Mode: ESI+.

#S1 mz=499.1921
126.0915(7) [C7H12NO+]
152.0707(12) [C8H10NO2+]
166.0499(9) [C8H8NO3+]
182.0448(5) [C8H8NO4+]
194.0449(5) [C9H8NO4+]
271.1077(6) [C15H15N2O3+]
283.1074(21)
289.1181(8) [C15H17N2O4+]
301.1181(39) [C16H17N2O4+]
319.1287(100) [C16H19N2O5+]
What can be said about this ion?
Ion C22H31N2O11+, likely [M+H]+ of C22H30N2O11; structure open. Eluted at 233 s.

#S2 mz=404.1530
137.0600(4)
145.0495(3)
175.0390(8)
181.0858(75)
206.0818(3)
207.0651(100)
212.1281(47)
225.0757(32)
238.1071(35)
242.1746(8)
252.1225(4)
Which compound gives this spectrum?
Formula candidates: C21H26NO5S+ (100% of fragment height); C15H27NNaO10+ (100% of fragment height). The first would be C21H25NO5S as [M+H]+. Under C21H26NO5S+: fragment formulas: 238.1071 C12H16NO4+, 225.0757 C11H13O5+, 212.1281 C11H18NO3+, 207.0651 C11H11O4+, 181.0858 C10H13O3+, 175.0390 C10H7O3+. Eluted at 236 s.

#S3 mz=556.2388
85.0289(5) [C4H5O2+]
105.0339(6) [C7H5O+]
105.0701(3)
119.0493(17) [C8H7O+]
131.0492(66) [C9H7O+]
133.0286(5) [C8H5O2+]
133.0649(7) [C9H9O+]
137.0597(81) [C8H9O2+]
147.0440(16) [C9H7O2+]
149.0595(6) [C9H9O2+]
151.0753(28) [C9H11O2+]
161.0596(100) [C10H9O2+]
162.0677(5)
163.0753(67) [C10H11O2+]
165.0542(7) [C9H9O3+]
175.0752(32) [C11H11O2+]
179.0702(43) [C10H11O3+]
187.0753(25) [C12H11O2+]
189.0912(13) [C12H13O2+]
193.0856(7) [C11H13O3+]
205.0859(23) [C12H13O3+]
217.0856(7) [C13H13O3+]
227.1643(5) [C13H23O3+]
235.0960(4) [C13H15O4+]
251.1066(4)
279.1017(9) [C18H15O3+]
291.1010(10) [C19H15O3+]
309.1113(13)
311.1274(28)
323.1281(13)
329.1380(7) [C19H21O5+]
341.1378(18)
359.1502(3)
What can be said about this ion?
[M+NH4]+ of C26H34O12; a weak lead is COc1cc(C(OC2OC(CO)C(O)C(O)C2O)C(CO)Oc2ccc(C=CCO)cc2OC)ccc1O or something close to it. Eluted at 229 s.
Possible structures for C26H34O12 [M+NH4]+ (probability): Citrusin A, COc1cc(C=CCO)ccc1OC(CO)C(O)c1ccc(OC2OC(CO)C(O)C(O)C2O)c(OC)c1 30%; COc1ccc(C(OC2OC(CO)C(O)C(O)C2O)C(CO)Oc2ccc(C=CCO)cc2OC)cc1O 13%; COc1cc(C(OC2OC(CO)C(O)C(O)C2O)C(CO)Oc2ccc(C=CCO)cc2OC)ccc1O 11%; COc1cc(C(O)C(CO)Oc2ccc(C=CCOC3OC(CO)C(O)C(O)C3O)cc2OC)ccc1O 7%; COc1cc(C(O)C(COC2OC(CO)C(O)C(O)C2O)Oc2ccc(C=CCO)cc2OC)ccc1O 7%; other 32%

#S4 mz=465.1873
85.0290(17) [C4H5O2+]
86.0324(4)
97.0288(5) [C5H5O2+]
127.0389(7) [C6H7O3+]
128.0425(4)
145.0495(15) [C6H9O4+]
146.0527(6)
163.0598(5) [C6H11O5+]
178.0858(3)
285.1227(16) [C16H17N2O3+]
303.1346(9) [C16H19N2O4+]
315.1346(22) [C17H19N2O4+]
316.1414(4)
344.1497(3)
375.1549(9) [C19H23N2O6+ (loss of C3H6O3)]
383.1577(4)
399.1556(44) [C21H23N2O6+ (loss of CH6O3)]
411.1543(17) [C22H23N2O6+ (loss of 3 H2O)]
429.1656(60) [C22H25N2O7+ (loss of 2 H2O)]
447.1762(100) [C22H27N2O8+ (loss of H2O)]
465.1862(70) [C22H29N2O9+ (precursor)]
Identity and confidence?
Tentative composition C22H29N2O9+. A better scan would help confirm this. Eluted at 234 s.

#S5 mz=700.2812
85.0290(3)
137.0597(64) [C8H9O2+]
161.0598(13) [C10H9O2+]
175.0753(26) [C11H11O2+]
177.1640(5) [C13H21+]
179.0705(4) [C10H11O3+]
187.0754(9) [C12H11O2+]
199.0758(5) [C13H11O2+]
251.1065(8) [C17H15O2+]
279.1010(26) [C18H15O3+]
291.1004(8)
311.1274(100) [C19H19O4+]
313.1436(4) [C19H21O4+]
323.1276(33) [C20H19O4+]
341.1371(11) [C20H21O5+]
What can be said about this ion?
[M+NH4]+ of C32H42O16; a weak lead is COc1cc(C2Oc3c(OC)cc(C=CCOC4OC(CO)C(O)C(O)C4O)cc3C2CO)ccc1OC1OC(CO)C(O)C(O)C1O or something close to it. Likely class: 2-arylbenzofuran flavonoids. Eluted at 236 s.

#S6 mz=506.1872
57.0342(3)
69.0342(13) [C4H5O+]
85.0289(14) [C4H5O2+]
87.0445(28) [C4H7O2+]
97.0288(25) [C5H5O2+]
115.0392(60) [C5H7O3+]
127.0390(4) [C6H7O3+]
133.0496(62) [C5H9O4+]
145.0497(7) [C6H9O4+]
150.0761(15) [C5H12NO4+]
175.0752(4) [C11H11O2+]
177.0546(100) [C10H9O3+]
180.0868(3)
195.0651(81) [C10H11O4+]
219.0655(7) [C12H11O4+]
What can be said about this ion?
Likely COc1cc(C=CC(=O)O)ccc1OC1OC(CO)C(O)C(O)C1OC1OCC(O)(CO)C1O or a close isomer (C21H28O13, [M+NH4]+). Eluted at 226 s.
Possible structures for C21H28O13 [M+NH4]+ (probability): COc1cc(C=CC(=O)O)ccc1OC1OC(CO)C(O)C(O)C1OC1OCC(O)(CO)C1O 20%; other 80%

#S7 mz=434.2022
57.0343(4) [C3H5O+]
71.0498(51) [C4H7O+]
75.0447(6) [C3H7O2+]
83.0497(6) [C5H7O+]
85.0289(100) [C4H5O2+]
91.0547(17) [C7H7+]
97.0288(6) [C5H5O2+]
111.0444(5) [C6H7O2+]
127.0391(6) [C6H7O3+]
129.0547(74) [C6H9O3+]
133.0649(4)
145.0496(6) [C6H9O4+]
147.0652(34) [C6H11O4+]
164.0918(10) [C6H14NO4+]
Which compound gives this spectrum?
[M+NH4]+ of C19H28O10; a weak lead is CC1OC(OC2C(OCc3ccccc3)OC(CO)C(O)C2O)C(O)C(O)C1O or something close to it. Likely class: Organooxygen compounds. Eluted at 233 s.
Possible structures for C19H28O10 [M+NH4]+ (probability): hydrangeifolin I, CC1OC(OCC2OC(OCc3ccccc3)C(O)C(O)C2O)C(O)C(O)C1O 15%; CC1OC(OC2C(OCc3ccccc3)OC(CO)C(O)C2O)C(O)C(O)C1O 12%; other 73%

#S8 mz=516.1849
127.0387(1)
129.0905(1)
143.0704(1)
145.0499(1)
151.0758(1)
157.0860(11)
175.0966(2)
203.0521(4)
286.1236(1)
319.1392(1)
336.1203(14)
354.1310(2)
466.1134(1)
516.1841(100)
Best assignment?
Losses from the precursor: C6H10O5 to 354.1310, C6H12O6 to 336.1203. Fragments with one fitting formula: 157.0860 C8H13O3+, 143.0704 C7H11O3+. Formula candidates: C20H39NO8PS2+ (96% of fragment height). Eluted at 240 s.

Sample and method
Organism or sample type: Epiphyllum oxypetalum
MS platform: Orbitrap Fusion
Setting: botanical garden, adult live plants
Material: leaf
Project: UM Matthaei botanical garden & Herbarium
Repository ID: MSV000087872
